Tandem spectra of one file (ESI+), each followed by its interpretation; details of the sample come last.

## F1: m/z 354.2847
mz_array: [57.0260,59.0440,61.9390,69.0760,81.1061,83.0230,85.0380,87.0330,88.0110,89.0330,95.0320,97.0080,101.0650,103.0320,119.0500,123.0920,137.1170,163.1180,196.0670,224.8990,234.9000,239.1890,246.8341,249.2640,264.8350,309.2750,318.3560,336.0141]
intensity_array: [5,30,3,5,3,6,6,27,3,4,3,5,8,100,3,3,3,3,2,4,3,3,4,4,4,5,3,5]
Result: Composition C17H40NO6+; not identified further. A better scan would help confirm this. Some main peaks are unassigned, so the spectrum may be mixed. Retention 733 s.

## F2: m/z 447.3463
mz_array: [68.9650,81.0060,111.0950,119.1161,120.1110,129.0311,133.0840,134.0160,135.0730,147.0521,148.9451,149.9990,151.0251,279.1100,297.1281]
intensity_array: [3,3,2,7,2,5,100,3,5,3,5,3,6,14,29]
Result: Ion formula probably C28H47O4+. A better scan would help confirm this. Some main peaks are unassigned, so the spectrum may be mixed. Retention 733 s.

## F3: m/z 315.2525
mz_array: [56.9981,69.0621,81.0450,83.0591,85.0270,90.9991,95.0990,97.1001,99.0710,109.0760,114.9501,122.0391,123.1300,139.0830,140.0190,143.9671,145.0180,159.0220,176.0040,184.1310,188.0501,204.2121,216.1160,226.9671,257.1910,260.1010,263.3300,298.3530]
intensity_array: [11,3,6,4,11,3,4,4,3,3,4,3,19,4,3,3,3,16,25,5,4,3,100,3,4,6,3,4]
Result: Ion formula probably C18H35O4+. A better scan would help confirm this. Some main peaks are unassigned, so the spectrum may be mixed. Retention 734 s.

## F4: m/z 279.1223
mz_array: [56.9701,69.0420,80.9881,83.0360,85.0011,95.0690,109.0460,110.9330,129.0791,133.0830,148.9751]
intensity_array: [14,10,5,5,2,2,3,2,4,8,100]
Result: Composition C15H19O5+; not identified further. A better scan would help confirm this. Some main peaks are unassigned, so the spectrum may be mixed. Retention 734 s.

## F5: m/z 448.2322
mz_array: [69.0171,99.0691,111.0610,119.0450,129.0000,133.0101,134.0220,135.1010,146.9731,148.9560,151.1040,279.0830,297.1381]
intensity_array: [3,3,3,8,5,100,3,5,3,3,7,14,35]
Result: Ion formula probably C24H34NO7+. A better scan would help confirm this. Some main peaks are unassigned, so the spectrum may be mixed. Retention 734 s.

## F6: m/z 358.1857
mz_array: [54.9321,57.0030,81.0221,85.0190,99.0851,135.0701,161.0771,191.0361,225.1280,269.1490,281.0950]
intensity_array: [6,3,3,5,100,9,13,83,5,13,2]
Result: Ion formula probably C17H28NO7+. A better scan would help confirm this. Some main peaks are unassigned, so the spectrum may be mixed. Retention 734 s.

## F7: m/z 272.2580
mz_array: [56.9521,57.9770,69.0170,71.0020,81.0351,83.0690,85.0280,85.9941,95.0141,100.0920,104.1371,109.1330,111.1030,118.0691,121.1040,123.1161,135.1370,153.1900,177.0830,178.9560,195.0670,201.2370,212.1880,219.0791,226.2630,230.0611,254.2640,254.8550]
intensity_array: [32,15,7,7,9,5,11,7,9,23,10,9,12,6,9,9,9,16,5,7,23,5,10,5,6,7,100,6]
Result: Unknown. Retention 734 s.

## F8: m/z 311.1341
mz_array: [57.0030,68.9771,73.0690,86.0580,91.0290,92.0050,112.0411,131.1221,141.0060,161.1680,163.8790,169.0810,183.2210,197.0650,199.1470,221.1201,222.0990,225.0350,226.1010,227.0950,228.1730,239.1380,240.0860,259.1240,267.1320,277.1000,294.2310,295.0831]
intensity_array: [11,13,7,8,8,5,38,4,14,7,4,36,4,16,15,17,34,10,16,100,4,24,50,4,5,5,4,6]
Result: Reads as siloxane background ion. A better scan would help confirm this. Estimated probability 0.93. Retention 735 s.

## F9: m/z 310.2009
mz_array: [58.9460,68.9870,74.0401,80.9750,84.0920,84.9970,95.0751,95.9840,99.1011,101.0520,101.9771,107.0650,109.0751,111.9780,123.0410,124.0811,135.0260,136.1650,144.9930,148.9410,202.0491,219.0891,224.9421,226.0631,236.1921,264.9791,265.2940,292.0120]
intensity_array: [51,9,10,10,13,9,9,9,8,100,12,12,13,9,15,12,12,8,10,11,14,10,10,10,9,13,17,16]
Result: Ion formula probably C17H28NO4+. A better scan would help confirm this. Some main peaks are unassigned, so the spectrum may be mixed. Retention 735 s.

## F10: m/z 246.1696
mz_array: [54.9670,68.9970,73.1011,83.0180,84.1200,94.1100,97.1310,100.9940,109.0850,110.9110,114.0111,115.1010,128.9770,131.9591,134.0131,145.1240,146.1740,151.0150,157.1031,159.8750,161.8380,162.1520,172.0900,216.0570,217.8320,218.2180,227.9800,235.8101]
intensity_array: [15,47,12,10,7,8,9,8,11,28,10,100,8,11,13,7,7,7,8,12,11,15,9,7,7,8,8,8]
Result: Ion formula probably C12H24NO4+. A better scan would help confirm this. Some main peaks are unassigned, so the spectrum may be mixed. Retention 735 s.

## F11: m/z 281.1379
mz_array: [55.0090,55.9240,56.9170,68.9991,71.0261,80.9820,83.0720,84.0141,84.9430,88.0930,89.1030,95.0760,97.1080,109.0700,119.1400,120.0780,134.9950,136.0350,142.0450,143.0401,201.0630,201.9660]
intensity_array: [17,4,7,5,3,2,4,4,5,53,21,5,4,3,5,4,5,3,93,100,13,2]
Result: Ion formula probably C15H21O5+. A better scan would help confirm this. Some main peaks are unassigned, so the spectrum may be mixed. Retention 735 s.

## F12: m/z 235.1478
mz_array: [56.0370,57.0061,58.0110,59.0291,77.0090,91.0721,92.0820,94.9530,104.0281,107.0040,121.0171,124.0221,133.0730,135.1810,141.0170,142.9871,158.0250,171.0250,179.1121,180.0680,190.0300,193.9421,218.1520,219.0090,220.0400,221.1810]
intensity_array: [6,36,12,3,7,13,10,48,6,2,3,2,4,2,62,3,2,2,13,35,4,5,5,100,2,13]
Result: Ion formula probably C18H19+. A better scan would help confirm this. Some main peaks are unassigned, so the spectrum may be mixed. Retention 735 s.

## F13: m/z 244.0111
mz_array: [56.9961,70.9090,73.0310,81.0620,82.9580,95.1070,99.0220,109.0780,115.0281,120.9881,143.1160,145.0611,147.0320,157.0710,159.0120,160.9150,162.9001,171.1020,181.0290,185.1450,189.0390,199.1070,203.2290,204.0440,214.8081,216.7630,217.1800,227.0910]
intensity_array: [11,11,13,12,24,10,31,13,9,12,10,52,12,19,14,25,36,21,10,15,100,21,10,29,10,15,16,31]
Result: Unassigned. Retention 735 s.

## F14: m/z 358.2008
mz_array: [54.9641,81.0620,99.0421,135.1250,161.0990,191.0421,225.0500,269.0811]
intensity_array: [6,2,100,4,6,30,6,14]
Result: Ion formula probably C21H28NO4+. Some main peaks are unassigned, so the spectrum may be mixed. Retention 735 s.

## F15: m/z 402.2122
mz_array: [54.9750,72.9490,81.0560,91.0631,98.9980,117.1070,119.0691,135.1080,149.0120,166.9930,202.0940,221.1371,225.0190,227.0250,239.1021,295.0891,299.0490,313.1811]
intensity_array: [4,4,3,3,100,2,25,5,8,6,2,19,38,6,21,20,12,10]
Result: Reads as siloxane background ion. A better scan would help confirm this. Estimated probability 0.93. Retention 735 s.

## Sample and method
Source: Homo sapiens
MS platform: Orbitrap Eclipse
Study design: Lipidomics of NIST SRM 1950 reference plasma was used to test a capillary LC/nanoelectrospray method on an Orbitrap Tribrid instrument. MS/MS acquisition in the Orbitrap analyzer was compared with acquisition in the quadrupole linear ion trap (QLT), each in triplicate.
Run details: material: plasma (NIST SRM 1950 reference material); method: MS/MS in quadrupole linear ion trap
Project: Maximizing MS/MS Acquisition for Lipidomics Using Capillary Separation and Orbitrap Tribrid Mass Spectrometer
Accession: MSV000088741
